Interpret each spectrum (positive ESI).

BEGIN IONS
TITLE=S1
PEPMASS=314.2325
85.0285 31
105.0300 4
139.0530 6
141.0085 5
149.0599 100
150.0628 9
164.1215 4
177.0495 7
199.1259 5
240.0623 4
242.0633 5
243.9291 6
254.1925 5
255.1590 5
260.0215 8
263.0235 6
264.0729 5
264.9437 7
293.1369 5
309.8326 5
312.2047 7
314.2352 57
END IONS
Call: Tentative composition C17H32NO4+. tR 4.0 min.
Peak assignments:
  314.2352 precursor
  255.1590 C14H23O4+ loss of C3H9N
  149.0599 C9H9O2+
  139.0530 C11H7+
  85.0285 C4H5O2+

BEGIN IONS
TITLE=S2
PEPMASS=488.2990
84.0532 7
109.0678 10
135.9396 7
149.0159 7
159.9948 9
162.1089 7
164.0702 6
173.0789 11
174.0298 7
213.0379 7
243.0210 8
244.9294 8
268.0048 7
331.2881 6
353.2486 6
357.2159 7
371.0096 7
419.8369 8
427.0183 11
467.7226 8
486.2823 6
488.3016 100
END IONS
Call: Ion formula C26H43NNaO6+; adduct and structure open. This scan alone may not settle the call. tR 4.0 min.

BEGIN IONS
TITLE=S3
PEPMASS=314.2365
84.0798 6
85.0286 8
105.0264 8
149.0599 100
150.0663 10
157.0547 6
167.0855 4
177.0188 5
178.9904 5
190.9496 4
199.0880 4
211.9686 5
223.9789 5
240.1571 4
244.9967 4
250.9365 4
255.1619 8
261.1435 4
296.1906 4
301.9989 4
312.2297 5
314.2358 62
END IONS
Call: Low-mass fragments fit 85.0286 C4H5O2+, 84.0798 C5H10N+. tR 4.1 min.

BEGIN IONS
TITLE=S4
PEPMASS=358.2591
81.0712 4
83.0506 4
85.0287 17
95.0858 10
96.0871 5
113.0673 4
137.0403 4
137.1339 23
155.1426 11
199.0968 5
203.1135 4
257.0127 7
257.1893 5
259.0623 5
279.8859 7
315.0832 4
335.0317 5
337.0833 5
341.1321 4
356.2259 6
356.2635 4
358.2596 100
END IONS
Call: Tentative composition C19H36NO5+. tR 4.1 min.

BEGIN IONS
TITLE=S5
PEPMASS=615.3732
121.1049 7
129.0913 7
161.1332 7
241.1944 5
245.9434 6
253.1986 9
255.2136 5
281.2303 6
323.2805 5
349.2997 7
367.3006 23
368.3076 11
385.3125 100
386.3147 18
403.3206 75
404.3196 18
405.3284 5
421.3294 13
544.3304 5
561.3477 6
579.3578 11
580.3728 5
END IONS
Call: C32H55O11+; most likely C32H54O11 as [M+H]+. No structure assigned. tR 4.1 min.
Peak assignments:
  579.3578 C32H51O9+ loss of 2 H2O
  421.3294 C26H45O4+
  403.3206 C26H43O3+
  385.3125 C26H41O2+
  241.1944 C18H25+
  161.1332 C12H17+
  129.0913 C7H13O2+

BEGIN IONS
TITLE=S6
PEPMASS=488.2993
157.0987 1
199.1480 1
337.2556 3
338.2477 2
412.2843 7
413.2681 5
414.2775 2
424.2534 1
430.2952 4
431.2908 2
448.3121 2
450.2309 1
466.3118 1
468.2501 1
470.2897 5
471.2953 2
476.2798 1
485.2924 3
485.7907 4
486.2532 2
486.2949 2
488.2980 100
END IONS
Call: [M+Na]+ of C26H43NO6; probably glycocholic acid, CC(CCC(=O)NCC(=O)O)C1CCC2C3C(O)CC4CC(O)CCC4(C)C3CC(O)C12C or a near isomer. Class: Steroids and steroid derivatives. tR 4.1 min.
Peak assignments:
  488.2980 precursor
  470.2897 C26H41NNaO5+ loss of H2O
  199.1480 C15H19+

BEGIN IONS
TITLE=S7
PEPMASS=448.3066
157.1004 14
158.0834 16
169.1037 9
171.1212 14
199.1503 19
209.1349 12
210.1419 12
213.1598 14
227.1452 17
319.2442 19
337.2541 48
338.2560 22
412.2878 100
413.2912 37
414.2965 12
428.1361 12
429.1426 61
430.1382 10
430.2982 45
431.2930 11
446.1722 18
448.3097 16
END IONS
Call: [M+H-H2O]+ of C26H43NO6; a weak lead is glycocholic acid, CC(CCC(=O)NCC(=O)O)C1CCC2C3C(O)CC4CC(O)CCC4(C)C3CC(O)C12C or something close to it. This scan alone may not settle the call. tR 4.2 min.
Peak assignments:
  448.3097 precursor
  430.2982 C26H40NO4+ loss of H2O
  412.2878 C26H38NO3+ loss of 2 H2O
  337.2541 C24H33O+
  319.2442 C24H31+
  157.1004 C12H13+

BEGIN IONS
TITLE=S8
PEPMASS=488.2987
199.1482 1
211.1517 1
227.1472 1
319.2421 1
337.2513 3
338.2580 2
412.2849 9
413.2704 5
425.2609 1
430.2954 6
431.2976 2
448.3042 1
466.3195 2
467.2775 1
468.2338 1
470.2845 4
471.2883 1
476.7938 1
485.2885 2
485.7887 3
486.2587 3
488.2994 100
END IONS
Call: [M+Na]+ of C26H43NO6; a weak lead is glycocholic acid, CC(CCC(=O)NCC(=O)O)C1CCC2C3C(O)CC4CC(O)CCC4(C)C3CC(O)C12C or something close to it. Class: Steroids and steroid derivatives. tR 4.2 min.
Peak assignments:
  488.2994 precursor
  470.2845 C26H41NNaO5+ loss of H2O
  413.2704 C26H37O4+ loss of H6NNaO2
  199.1482 C15H19+

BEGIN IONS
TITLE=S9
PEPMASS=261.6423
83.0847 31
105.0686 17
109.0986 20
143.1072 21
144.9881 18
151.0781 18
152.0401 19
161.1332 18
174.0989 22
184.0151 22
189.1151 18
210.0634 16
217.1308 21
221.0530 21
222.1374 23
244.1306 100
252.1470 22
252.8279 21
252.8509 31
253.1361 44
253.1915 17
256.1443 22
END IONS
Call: Not annotated. tR 4.2 min.

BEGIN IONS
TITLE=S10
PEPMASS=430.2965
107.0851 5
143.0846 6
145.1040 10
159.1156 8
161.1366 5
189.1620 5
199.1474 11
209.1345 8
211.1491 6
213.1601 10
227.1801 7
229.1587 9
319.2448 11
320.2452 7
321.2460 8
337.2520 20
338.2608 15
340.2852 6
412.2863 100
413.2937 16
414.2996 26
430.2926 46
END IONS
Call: [M+H-2H2O]+ of C26H43NO6, probably glycocholic acid, CC(CCC(=O)NCC(=O)O)C1CCC2C3C(O)CC4CC(O)CCC4(C)C3CC(O)C12C. tR 4.2 min.
Peak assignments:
  430.2926 precursor
  412.2863 C26H38NO3+ loss of H2O
  337.2520 C24H33O+ loss of C2H7NO3
  229.1587 C16H21O+
  227.1801 C17H23+
  211.1491 C16H19+
  199.1474 C15H19+
  143.0846 C11H11+
  107.0851 C8H11+
Structure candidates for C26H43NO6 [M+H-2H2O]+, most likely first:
  glycocholic acid, CC(CCC(=O)NCC(=O)O)C1CCC2C3C(O)CC4CC(O)CCC4(C)C3CC(O)C12C: 0.72
  CC(CCC(=O)NCC(=O)O)C1CCC2C3(O)CCC4CC(O)CCC4(C)C3CC(O)C12C: 0.03
  other: 0.25

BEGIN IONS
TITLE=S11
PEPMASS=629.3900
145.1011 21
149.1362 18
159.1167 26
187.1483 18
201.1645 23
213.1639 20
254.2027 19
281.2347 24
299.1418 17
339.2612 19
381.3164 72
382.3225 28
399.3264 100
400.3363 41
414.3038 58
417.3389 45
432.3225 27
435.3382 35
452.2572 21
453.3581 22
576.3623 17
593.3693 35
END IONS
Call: Tentative composition C33H57O11+. tR 4.2 min.
Peak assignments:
  593.3693 C33H53O9+ loss of 2 H2O
  453.3581 C27H49O5+
  417.3389 C27H45O3+
  399.3264 C27H43O2+
  299.1418 C22H19O+
  213.1639 C16H21+
  201.1645 C15H21+
  187.1483 C14H19+
  159.1167 C12H15+
  145.1011 C11H13+

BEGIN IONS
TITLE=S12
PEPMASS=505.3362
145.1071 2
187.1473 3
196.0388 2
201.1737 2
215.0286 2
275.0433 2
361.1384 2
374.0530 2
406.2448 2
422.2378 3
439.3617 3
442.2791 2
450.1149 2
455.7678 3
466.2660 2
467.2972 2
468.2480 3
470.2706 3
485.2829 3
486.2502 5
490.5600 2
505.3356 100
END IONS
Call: Ion formula C24H50NaO9+; adduct and structure open. This ion alone may not settle the call. tR 4.2 min.

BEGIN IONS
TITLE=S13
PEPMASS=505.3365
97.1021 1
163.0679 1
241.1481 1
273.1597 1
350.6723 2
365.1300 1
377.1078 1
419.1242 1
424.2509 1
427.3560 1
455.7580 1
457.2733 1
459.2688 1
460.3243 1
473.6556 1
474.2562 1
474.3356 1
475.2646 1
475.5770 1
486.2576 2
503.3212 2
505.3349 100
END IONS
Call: Tentative composition C24H50NaO9+. This ion alone may not settle the call. tR 4.3 min.

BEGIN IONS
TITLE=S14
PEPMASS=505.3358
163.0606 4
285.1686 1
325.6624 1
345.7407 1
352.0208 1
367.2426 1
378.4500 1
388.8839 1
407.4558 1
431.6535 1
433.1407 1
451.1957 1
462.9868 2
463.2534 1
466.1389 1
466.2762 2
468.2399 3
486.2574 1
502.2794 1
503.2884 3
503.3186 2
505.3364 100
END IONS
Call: Tentative composition C24H50NaO9+. This ion alone may not settle the call. tR 4.3 min.

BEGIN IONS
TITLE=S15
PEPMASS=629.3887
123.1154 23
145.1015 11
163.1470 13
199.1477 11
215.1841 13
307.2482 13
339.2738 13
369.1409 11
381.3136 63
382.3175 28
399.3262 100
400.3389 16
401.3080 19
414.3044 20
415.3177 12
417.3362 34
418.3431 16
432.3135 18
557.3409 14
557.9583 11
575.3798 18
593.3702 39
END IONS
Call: Tentative composition C33H57O11+. tR 4.3 min.
Peak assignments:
  593.3702 C33H53O9+ loss of 2 H2O
  575.3798 C30H55O10+ loss of C3H2O
  417.3362 C27H45O3+
  415.3177 C27H43O3+
  401.3080 C26H41O3+
  399.3262 C27H43O2+
  369.1409 C14H25O11+
  307.2482 C16H35O5+
  199.1477 C15H19+
  163.1470 C12H19+
  145.1015 C11H13+
Structure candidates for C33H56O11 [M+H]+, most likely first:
  CC(CC(CC(C)(C)O)OC1OC(C(=O)O)C(O)C(O)C1O)C1CCC2C3C(O)CC4CC(O)CCC4(C)C3CC(O)C12C: 0.16
  other: 0.84

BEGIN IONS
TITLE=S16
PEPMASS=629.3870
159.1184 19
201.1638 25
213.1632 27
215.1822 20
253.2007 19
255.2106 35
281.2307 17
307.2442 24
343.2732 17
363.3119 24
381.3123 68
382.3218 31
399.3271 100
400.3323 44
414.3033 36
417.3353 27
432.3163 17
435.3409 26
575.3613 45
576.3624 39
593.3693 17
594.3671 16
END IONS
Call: Tentative composition C33H57O11+. This scan alone may not settle the call. tR 4.3 min.
Peak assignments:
  593.3693 C33H53O9+ loss of 2 H2O
  575.3613 C33H51O8+ loss of 3 H2O
  417.3353 C27H45O3+
  399.3271 C27H43O2+
  363.3119 C20H43O5+
  307.2442 C23H31+
  255.2106 C19H27+
  213.1632 C16H21+
  201.1638 C15H21+
Structure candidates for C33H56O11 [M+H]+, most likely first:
  CC(CC(CC(C)(C)O)OC1OC(C(=O)O)C(O)C(O)C1O)C1CCC2C3C(O)CC4CC(O)CCC4(C)C3CC(O)C12C: 0.12
  other: 0.88

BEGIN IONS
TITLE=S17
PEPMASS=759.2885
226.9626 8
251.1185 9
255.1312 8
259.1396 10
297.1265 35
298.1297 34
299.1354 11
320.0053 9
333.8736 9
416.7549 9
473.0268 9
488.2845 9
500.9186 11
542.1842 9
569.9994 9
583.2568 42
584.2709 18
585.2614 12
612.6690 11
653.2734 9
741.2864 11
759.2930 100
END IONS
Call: C39H43N4O12+; most likely C39H42N4O12 as [M+H]+. No structure assigned. This scan alone may not settle the call. tR 4.3 min.
Peak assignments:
  759.2930 precursor
  583.2568 C33H35N4O6+
  542.1842 C31H28NO8+
  298.1297 C14H20NO6+
  297.1265 C22H17O+
  259.1396 C10H19N4O4+
  255.1312 C7H19N4O6+
  251.1185 C16H15N2O+

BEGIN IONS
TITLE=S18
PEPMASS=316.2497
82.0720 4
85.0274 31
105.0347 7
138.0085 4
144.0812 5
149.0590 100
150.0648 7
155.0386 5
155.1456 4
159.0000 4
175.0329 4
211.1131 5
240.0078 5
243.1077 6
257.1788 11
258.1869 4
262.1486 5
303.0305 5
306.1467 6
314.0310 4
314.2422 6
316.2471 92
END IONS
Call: Ion formula C17H34NO4+; adduct and structure open. This scan alone may not settle the call. tR 4.3 min.
Peak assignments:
  316.2471 precursor
  149.0590 C9H9O2+
  144.0812 C10H10N+
  105.0347 C7H5O+
  85.0274 C4H5O2+

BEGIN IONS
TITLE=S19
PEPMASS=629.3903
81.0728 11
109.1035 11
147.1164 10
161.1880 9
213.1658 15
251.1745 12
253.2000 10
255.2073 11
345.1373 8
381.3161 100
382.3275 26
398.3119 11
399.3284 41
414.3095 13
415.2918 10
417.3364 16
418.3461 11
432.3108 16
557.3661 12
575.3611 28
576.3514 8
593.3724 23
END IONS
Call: Tentative composition C33H57O11+. This scan alone may not settle the call. tR 4.3 min.

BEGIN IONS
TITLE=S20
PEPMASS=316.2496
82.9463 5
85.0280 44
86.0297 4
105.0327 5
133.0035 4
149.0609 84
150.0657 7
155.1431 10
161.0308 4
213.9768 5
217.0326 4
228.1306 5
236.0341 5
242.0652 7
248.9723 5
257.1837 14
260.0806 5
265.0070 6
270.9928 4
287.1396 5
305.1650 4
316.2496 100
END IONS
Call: Tentative composition C17H34NO4+. tR 4.4 min.
Peak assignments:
  155.1431 C10H19O+
  149.0609 C9H9O2+
  105.0327 C7H5O+
  85.0280 C4H5O2+

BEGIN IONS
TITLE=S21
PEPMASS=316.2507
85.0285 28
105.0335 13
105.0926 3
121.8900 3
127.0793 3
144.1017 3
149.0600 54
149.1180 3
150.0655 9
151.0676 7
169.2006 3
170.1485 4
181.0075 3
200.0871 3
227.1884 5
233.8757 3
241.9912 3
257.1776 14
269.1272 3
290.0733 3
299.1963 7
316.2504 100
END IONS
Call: Tentative composition C17H34NO4+. This scan alone may not settle the call. tR 4.4 min.
Peak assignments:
  316.2504 precursor
  149.1180 C7H17O3+
  149.0600 C9H9O2+
  144.1017 C7H14NO2+
  105.0335 C7H5O+
  85.0285 C4H5O2+

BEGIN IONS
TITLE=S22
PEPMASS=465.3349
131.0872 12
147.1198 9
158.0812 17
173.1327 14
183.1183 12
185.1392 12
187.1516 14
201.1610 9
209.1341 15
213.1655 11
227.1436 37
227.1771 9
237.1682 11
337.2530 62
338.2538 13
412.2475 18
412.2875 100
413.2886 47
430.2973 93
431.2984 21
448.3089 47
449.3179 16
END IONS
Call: Tentative composition C26H45N2O5+. Class: Steroids and steroid derivatives. tR 4.4 min.
Peak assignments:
  448.3089 C26H42NO5+ loss of NH3
  430.2973 C26H40NO4+ loss of H2O + NH3
  412.2875 C26H38NO3+ loss of 2 H2O + NH3
  337.2530 C24H33O+
  237.1682 C11H25O5+
  227.1771 C12H23N2O2+
  227.1436 C16H19O+
  213.1655 C16H21+
  209.1341 C16H17+
  201.1610 C10H21N2O2+
  183.1183 C14H15+
  173.1327 C13H17+
  158.0812 C7H12NO3+

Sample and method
Species: Homo sapiens
Instrument: impact
Preparation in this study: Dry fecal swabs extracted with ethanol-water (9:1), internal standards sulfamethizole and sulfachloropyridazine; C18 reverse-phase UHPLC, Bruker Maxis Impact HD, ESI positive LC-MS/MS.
Material: feces
Clinical group: healthy
Method: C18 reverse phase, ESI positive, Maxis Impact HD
Time: day 2
Extract: ethanol-water (9:1)
Dataset: Malawi Legume Study
MassIVE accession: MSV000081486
